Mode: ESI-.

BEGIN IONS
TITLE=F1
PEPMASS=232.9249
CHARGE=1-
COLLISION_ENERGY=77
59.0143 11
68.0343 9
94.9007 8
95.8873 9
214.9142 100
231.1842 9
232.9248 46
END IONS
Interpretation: Likely inorganic or metal-containing ion. Estimated probability 0.65. RT = 7.7 min

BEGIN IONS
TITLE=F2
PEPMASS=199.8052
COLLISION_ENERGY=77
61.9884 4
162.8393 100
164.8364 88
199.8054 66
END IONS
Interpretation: Likely inorganic or metal-containing ion. A better scan would help confirm this. Estimated probability 0.78. RT = 7.7 min

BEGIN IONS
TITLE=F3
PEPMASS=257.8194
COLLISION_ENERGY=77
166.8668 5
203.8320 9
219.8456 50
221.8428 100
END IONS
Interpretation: Likely inorganic or metal-containing ion. Estimated probability 0.80. RT = 7.7 min

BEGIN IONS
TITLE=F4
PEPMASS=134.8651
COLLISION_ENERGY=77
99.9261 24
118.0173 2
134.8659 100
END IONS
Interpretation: Likely inorganic or metal-containing ion. A better scan would help confirm this. Estimated probability 0.78. The spectrum may be mixed. RT = 7.8 min

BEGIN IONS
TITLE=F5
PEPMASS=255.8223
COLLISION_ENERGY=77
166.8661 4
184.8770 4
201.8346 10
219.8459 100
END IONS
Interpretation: Likely inorganic or metal-containing ion. Estimated probability 0.80. RT = 7.7 min

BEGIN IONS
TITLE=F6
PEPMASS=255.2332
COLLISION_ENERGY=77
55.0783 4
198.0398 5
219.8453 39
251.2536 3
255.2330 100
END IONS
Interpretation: Ion formula C16H31O2-; adduct and structure open. RT = 7.7 min

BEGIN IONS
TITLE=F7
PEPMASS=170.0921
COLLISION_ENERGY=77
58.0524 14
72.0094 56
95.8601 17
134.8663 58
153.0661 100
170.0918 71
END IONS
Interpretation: Mass differences fit NH3 to 153.0661. No formula scored well. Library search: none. RT = 7.8 min

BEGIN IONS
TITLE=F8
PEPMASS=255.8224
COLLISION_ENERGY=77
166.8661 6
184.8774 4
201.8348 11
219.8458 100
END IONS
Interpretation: Likely inorganic or metal-containing ion. Estimated probability 0.80. RT = 7.7 min

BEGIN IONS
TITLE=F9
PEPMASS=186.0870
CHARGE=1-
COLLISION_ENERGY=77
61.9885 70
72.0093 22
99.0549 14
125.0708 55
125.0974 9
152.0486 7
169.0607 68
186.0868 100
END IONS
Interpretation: Mass differences fit NH3 to 169.0607. No formula scored well. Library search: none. RT = 7.7 min

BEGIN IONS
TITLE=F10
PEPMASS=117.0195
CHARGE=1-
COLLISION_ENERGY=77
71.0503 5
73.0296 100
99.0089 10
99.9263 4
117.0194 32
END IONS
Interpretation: Likely Succinic acid, O=C(O)CCC(=O)O (C4H6O4, [M-H]-). Estimated probability 0.78. RT = 7.7 min.
Chance of each structure for C4H6O4 [M-H]-: Succinic acid, O=C(O)CCC(=O)O: 0.78; other: 0.22
Peak assignments: m/z 73.0296 C3H5O2- (CO2 lost); m/z 99.0089 C4H3O3- (H2O lost); m/z 117.0194 C4H5O4- (precursor)

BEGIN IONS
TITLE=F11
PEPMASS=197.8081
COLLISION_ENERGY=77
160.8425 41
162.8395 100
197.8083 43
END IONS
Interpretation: Likely inorganic or metal-containing ion. Estimated probability 0.65. RT = 7.8 min

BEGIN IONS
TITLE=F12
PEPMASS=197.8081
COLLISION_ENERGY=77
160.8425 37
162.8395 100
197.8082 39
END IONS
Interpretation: Likely inorganic or metal-containing ion. A better scan would help confirm this. Estimated probability 0.78. RT = 7.7 min

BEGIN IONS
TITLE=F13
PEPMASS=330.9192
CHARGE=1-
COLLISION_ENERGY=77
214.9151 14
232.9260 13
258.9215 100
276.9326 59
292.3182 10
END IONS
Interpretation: Likely inorganic or metal-containing ion. Estimated probability 0.80. RT = 7.8 min

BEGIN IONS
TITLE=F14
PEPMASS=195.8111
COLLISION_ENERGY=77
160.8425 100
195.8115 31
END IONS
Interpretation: Likely inorganic or metal-containing ion. Estimated probability 0.65. RT = 7.7 min

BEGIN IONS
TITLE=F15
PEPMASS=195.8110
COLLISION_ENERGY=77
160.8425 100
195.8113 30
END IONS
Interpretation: Likely inorganic or metal-containing ion. A better scan would help confirm this. Estimated probability 0.78. RT = 7.7 min

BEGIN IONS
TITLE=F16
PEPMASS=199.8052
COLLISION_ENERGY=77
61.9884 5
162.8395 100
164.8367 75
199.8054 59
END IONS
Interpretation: Likely inorganic or metal-containing ion. A better scan would help confirm this. Estimated probability 0.78. RT = 7.7 min

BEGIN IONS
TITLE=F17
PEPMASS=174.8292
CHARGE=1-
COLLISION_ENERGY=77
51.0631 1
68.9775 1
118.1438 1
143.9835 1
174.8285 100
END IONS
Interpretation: Likely inorganic or metal-containing ion. A better scan would help confirm this. Estimated probability 0.78. RT = 7.7 min

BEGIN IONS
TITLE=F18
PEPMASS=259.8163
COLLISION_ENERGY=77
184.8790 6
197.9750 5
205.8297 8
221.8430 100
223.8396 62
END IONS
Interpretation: Likely inorganic or metal-containing ion. Estimated probability 0.80. RT = 7.7 min

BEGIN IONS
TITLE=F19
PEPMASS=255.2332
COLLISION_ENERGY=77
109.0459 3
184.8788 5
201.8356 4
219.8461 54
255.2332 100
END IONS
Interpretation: Ion formula C16H31O2-; adduct and structure open. RT = 7.7 min

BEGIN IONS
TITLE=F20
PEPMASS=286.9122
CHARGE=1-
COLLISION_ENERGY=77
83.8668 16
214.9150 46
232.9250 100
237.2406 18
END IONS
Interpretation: Likely inorganic or metal-containing ion. Estimated probability 0.65. RT = 7.7 min

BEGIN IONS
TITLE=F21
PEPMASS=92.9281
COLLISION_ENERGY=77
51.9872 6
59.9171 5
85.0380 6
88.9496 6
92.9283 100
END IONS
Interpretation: Likely inorganic or metal-containing ion. Estimated probability 0.65. RT = 7.8 min

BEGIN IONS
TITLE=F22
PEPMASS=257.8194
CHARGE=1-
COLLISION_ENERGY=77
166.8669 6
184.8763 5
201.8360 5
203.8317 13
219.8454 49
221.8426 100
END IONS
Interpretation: Likely inorganic or metal-containing ion. Estimated probability 0.80. RT = 7.7 min

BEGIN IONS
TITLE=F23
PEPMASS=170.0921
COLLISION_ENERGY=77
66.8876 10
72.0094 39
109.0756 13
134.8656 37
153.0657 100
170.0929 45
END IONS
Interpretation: Mass differences fit NH3 to 153.0657. No formula scored well. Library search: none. RT = 7.7 min

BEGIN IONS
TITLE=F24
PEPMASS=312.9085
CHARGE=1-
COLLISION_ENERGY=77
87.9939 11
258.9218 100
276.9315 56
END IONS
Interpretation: Likely inorganic or metal-containing ion. A better scan would help confirm this. Estimated probability 0.78. RT = 7.8 min

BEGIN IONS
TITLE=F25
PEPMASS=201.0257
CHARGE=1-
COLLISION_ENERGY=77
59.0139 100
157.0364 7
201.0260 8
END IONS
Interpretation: Tentative formulas, best first: C5H13O4S2-, score 0.16. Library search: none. RT = 7.7 min

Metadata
Sample origin: Escherichia coli
MS platform: Thermo Orbitrap Exploris 240
Material: bacterial cell pellet
Dose: 4x MIC
Strain: clinical isolate
Time: 4 h
Study: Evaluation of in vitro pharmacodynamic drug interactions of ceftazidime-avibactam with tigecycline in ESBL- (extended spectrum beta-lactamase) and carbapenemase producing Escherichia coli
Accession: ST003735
